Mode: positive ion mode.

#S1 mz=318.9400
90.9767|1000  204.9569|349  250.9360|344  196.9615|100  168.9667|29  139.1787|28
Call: Reads as inorganic or metal-containing ion. (p = 0.80). It comes off at 35 s.

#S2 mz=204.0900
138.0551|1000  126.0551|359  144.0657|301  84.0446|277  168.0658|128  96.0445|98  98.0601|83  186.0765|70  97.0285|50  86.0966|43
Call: Small ions: 138.0551 C7H8NO2+, 98.0601 C5H8NO+, 96.0445 C5H6NO+, 84.0446 C4H6NO+. Commonly read as 84.0446 (glutamate or glutamine fragment), though other structures fit. It comes off at 38 s.

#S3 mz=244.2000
244.2023|1000[C12H26N3O2+ precursor]  100.1122|877[C6H14N+]  209.1651|314[C12H21N2O+ (H2O + NH3 lost)]  227.1758|198[C12H23N2O2+ (NH3 lost)]  120.8784|98  128.0706|81[C6H10NO2+]  197.9264|73  117.1387|51[C6H17N2+]  226.0702|44  157.0974|41[C7H13N2O2+ (C5H13N lost)]
Call: Ion C12H26N3O2+, likely [M+H]+ of C12H25N3O2; structure open. (p = 0.82). It comes off at 42 s.

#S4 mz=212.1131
163.0604|1000[C6H11O5+ (CH7NO lost)]  85.0286|696[C4H5O2+]  145.0497|579[C6H9O4+ (CH9NO2 lost)]  127.0391|360[C6H7O3+ (CH11NO3 lost)]  103.0391|120[C4H7O3+]  91.0392|92[C3H7O3+]  97.0286|58[C5H5O2+]  167.0373|46  194.0817|32  99.0441|30
Call: Tentatively Methyl beta-galactoside, COC1OC(CO)C(O)C(O)C1O or a related isomer (C7H14O6, [M+NH4]+). Likely class: Organooxygen compounds. (p = 0.51). It comes off at 52 s.
Possible structures for C7H14O6 [M+NH4]+ (probability): 51% Methyl beta-galactoside, COC1OC(CO)C(O)C(O)C1O; 11% 1-(5-hydroxy-4-methoxy-1,3-dioxan-2-yl)ethane-1,2-diol, COC1OC(C(O)CO)OCC1O; 38% something else

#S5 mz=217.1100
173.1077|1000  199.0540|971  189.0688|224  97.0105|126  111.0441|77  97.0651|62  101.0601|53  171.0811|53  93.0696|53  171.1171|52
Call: Small ions: 173.1077 C11H13N2+, 171.1171 C13H15+, 97.0651 C6H9O+, 93.0696 C7H9+. It comes off at 108 s.

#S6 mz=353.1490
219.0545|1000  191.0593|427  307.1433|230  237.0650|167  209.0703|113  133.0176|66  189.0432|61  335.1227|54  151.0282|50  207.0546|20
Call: Candidate ion formulas, none certain: C12H25N4O6S+ (78% of fragment height); C16H27NaO5P+ (78% of fragment height). Losses from the precursor: CH2O2 to 307.1433. It comes off at 117 s.

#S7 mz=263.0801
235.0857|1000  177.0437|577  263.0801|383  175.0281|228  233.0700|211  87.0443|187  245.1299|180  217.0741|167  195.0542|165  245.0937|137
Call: Reads as metal adduct ion. (p = 0.70). It comes off at 156 s.

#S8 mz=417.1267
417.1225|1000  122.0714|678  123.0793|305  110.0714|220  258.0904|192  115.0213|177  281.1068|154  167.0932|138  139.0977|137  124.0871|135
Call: Candidate ion formulas, none certain: C16H25N4O5S2+ (100% of fragment height). Small ions: 167.0932 C7H11N4O+, 139.0977 C6H11N4+, 124.0871 C6H10N3+, 122.0714 C6H8N3+, 110.0714 C5H8N3+. Commonly read as 110.0714 (histidine immonium), though other structures fit. It comes off at 161 s.

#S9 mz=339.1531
339.1549|1000[C14H24N2NaO6+ precursor]  321.1428|120[C14H22N2NaO5+ (H2O lost)]  321.1062|104  293.1119|64[C12H18N2NaO5+ (C2H6O lost)]  226.0828|54  201.0907|48[C13H13O2+]  275.0934|40  122.0711|38  307.1273|37[C13H20N2NaO5+ (CH4O lost)]  303.1285|37
Call: Ion C14H24N2NaO6+, likely [M+Na]+ of C14H24N2O6; structure open. Likely class: Carboxylic acids and derivatives. Another ion of the same compound would help confirm this. (p = 0.89). It comes off at 163 s.

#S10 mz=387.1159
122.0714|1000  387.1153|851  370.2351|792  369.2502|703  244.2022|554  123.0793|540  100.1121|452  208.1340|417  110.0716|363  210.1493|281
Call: Small ions: 122.0714 C6H8N3+, 110.0716 C5H8N3+, 100.1121 C6H14N+. Commonly read as 110.0716 (histidine immonium), though other structures fit. It comes off at 180 s.

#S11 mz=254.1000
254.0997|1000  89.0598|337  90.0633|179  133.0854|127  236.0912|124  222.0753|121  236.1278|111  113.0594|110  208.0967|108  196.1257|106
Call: Ion formula probably C10H17NNaO5+. Another ion of the same compound would help confirm this. It comes off at 180 s.

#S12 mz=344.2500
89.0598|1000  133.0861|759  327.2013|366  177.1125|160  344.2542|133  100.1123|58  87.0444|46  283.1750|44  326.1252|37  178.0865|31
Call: Small ions: 133.0861 C6H13O3+, 100.1123 C6H14N+, 89.0598 C4H9O2+. Commonly read as 133.0861 (polyethylene glycol unit), 89.0598 (polyethylene glycol unit), though other structures fit. It comes off at 190 s.

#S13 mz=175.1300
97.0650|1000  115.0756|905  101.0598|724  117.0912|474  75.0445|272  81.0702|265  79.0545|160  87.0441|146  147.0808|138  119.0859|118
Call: Small ions: 117.0912 C6H13O2+, 115.0756 C6H11O2+, 101.0598 C5H9O2+. It comes off at 207 s.

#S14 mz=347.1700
347.1679|1000[C14H28NaO8+ precursor]  215.1258|181[C9H20NaO4+]  289.1253|34[C11H22NaO7+ (C3H6O lost)]  315.1331|12
Call: Ion formula probably C14H28NaO8+. (p = 0.70). It comes off at 215 s.

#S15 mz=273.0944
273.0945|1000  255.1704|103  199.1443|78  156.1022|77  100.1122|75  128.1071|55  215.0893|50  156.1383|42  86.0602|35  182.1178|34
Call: Small ions: 86.0602 C4H8NO+. It comes off at 223 s.

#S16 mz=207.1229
131.0704|1000[C6H11O3+ (C3H8O2 lost)]  91.0390|114[C3H7O3+]  87.0442|106[C4H7O2+]  161.0959|87  119.0857|86  117.0912|78[C6H13O2+ (C3H6O3 lost)]  147.0807|61  190.0858|60  189.0898|58  149.0963|53
Call: Ion formula probably C9H19O5+. (p = 0.79). It comes off at 228 s.
Possible structures for C9H18O5 [M+H]+ (probability): 13% 2-(2-hydroxypropoxy)propyl 2-hydroxypropanoate, CC(O)COC(C)COC(=O)C(C)O; 5% CC(O)COCC(C)OC(=O)C(C)O (in silico); 82% something else

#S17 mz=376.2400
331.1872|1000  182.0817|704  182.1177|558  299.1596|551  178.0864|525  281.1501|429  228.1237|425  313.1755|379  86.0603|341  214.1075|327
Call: Small ions: 86.0603 C4H8NO+. It comes off at 243 s.

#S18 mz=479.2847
479.2855|1000[C22H40N4NaO6+ precursor]  173.0966|53[C12H13O+]  137.0596|52[C8H9O2+]  393.2484|51[C18H34N4NaO4+ (C4H6O2 lost)]  267.0995|49  122.0723|48  121.0644|48[C8H9O+]  83.0497|47[C5H7O+]  161.0964|44[C11H13O+]  181.0878|44
Call: Ion C22H40N4NaO6+, likely [M+Na]+ of C22H40N4O6; structure open. Likely class: Carboxylic acids and derivatives. Another ion of the same compound would help confirm this. (p = 0.85). It comes off at 254 s.

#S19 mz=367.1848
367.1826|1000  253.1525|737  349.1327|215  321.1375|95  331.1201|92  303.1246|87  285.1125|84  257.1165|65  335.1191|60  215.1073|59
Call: No confident match or formula. It comes off at 256 s.

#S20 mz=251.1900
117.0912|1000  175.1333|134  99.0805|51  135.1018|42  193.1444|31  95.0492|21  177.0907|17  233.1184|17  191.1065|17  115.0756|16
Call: No confident match or formula. It comes off at 266 s.

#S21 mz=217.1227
175.0757|1000[C11H11O2+ (C3H6 lost)]  155.0706|965  173.0813|862  111.0443|516[C6H7O2+]  217.1236|514[C14H17O2+ precursor]  161.0600|312[C10H9O2+ (C4H8 lost)]  147.0806|297[C10H11O+ (C4H6O lost)]  129.0548|272  163.0757|214[C10H11O2+ (C4H6 lost)]  83.0494|174[C5H7O+]
Call: Ion formula probably C14H17O2+. Possibly formed in the source. (p = 0.78). It comes off at 277 s.

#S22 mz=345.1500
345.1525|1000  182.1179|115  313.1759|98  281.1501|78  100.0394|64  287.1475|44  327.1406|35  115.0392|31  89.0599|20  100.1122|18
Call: Losses from the precursor: H2O to 327.1406. Small ions: 115.0392 C5H7O3+, 100.1122 C6H14N+, 100.0394 C4H6NO2+, 89.0599 C4H9O2+. Commonly read as 89.0599 (polyethylene glycol unit), though other structures fit. It comes off at 288 s.

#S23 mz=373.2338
196.1335|1000[C11H18NO2+]  323.1967|488[C17H27N2O4+ (CH6O2 lost)]  210.1492|435[C12H20NO2+]  114.0552|302[C5H8NO2+]  228.1600|256[C12H22NO3+]  355.2242|241[C18H31N2O5+ (H2O lost)]  114.0916|217[C6H12NO+]  100.1120|181[C6H14N+]  182.1546|165[C11H20NO+]  100.0755|138[C5H10NO+]
Call: Tentatively O=C(O)CCCCCNC(=O)CCCCC(=O)NCCCCCC(=O)O or a related isomer (C18H32N2O6, [M+H]+). (p = 0.51). It comes off at 296 s.

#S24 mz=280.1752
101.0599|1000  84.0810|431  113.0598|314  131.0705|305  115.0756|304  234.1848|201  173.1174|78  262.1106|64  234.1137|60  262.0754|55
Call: Candidate ion formulas, none certain: C12H26NO6+ (73% of fragment height). Assuming C12H26NO6+: peaks explained: 173.1174 C9H17O3+, 131.0705 C6H11O3+, 115.0756 C6H11O2+, 113.0598 C6H9O2+, 101.0599 C5H9O2+. It comes off at 302 s.

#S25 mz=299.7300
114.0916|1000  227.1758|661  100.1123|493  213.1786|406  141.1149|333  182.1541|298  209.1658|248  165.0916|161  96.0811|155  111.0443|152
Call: Small ions: 96.0811 C6H10N+. It comes off at 302 s.

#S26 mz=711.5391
711.5382|1000[C37H71N6O7+ precursor]  243.0881|720[C12H11N4O2+]  210.1491|454[C12H20NO2+]  100.1120|281[C6H14N+]  209.1651|98[C12H21N2O+]  196.1326|92[C11H18NO2+]  128.1070|76[C7H14NO+]  114.0555|74[C5H8NO2+]  242.1740|67  371.3019|62[C19H39N4O3+]
Call: Ion formula probably C37H71N6O7+. A better scan would help confirm this. (p = 0.74). It comes off at 316 s.

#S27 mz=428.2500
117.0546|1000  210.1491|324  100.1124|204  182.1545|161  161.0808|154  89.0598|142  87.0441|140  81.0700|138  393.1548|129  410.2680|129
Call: Candidate ion formulas, none certain: C18H38NO10+ (69% of fragment height). Small ions: 117.0546 C5H9O3+, 100.1124 C6H14N+, 89.0598 C4H9O2+, 87.0441 C4H7O2+, 81.0700 C6H9+. It comes off at 326 s.

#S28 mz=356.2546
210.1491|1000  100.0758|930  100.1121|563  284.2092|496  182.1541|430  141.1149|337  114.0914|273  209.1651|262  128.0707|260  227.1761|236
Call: Candidate ion formulas, none certain: C18H34N3O4+ (88% of fragment height). Small ions: 128.0707 C6H10NO2+, 114.0914 C6H12NO+, 100.1121 C6H14N+, 100.0758 C5H10NO+. It comes off at 329 s.

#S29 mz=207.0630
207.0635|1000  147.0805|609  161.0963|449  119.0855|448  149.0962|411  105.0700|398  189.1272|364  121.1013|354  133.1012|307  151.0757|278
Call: Small ions: 151.0757 C9H11O2+, 105.0700 C8H9+. It comes off at 337 s.

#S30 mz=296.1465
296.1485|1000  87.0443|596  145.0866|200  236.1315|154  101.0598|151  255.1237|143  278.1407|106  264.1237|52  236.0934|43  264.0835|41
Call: Small ions: 145.0866 C7H13O3+, 101.0598 C5H9O2+, 87.0443 C4H7O2+. It comes off at 337 s.

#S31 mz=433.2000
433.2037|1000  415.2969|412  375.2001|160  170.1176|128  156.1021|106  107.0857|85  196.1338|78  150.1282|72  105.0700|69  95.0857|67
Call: Small ions: 170.1176 C9H16NO2+, 156.1021 C8H14NO2+, 150.1282 C10H16N+, 107.0857 C8H11+, 105.0700 C8H9+, 95.0857 C7H11+. It comes off at 343 s.

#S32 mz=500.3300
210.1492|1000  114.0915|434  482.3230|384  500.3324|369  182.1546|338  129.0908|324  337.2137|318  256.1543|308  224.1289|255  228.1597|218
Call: Small ions: 129.0908 C7H13O2+, 114.0915 C6H12NO+. It comes off at 347 s.

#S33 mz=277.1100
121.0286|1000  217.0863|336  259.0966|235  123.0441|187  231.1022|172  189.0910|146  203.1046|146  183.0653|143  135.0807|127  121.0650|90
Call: Reads as calcium adduct ion (CaC12H19N3O2+). (p = 0.55). It comes off at 348 s.

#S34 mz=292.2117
113.0598|1000[C6H9O2+]  131.0704|476[C6H11O3+]  247.1545|307[C12H23O5+ (C2H7N lost)]  189.1127|126[C9H17O4+]  232.0974|43  274.1486|41  100.1123|40  251.1257|37  210.1499|33  101.0600|29
Call: Ion C14H30NO5+, likely [M+NH4]+ of C14H26O5; structure open. (p = 0.83). It comes off at 355 s.

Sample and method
Source: Pseudo-nitzschia subpacifica
MS platform: Q-Exactive
Preparation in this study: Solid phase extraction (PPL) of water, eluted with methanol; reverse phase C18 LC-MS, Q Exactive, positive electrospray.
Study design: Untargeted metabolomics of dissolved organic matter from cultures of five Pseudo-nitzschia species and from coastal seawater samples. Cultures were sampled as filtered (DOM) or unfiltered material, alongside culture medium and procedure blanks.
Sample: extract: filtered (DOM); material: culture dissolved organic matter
Title: Pseudonitzschia Metabolomes
Tags: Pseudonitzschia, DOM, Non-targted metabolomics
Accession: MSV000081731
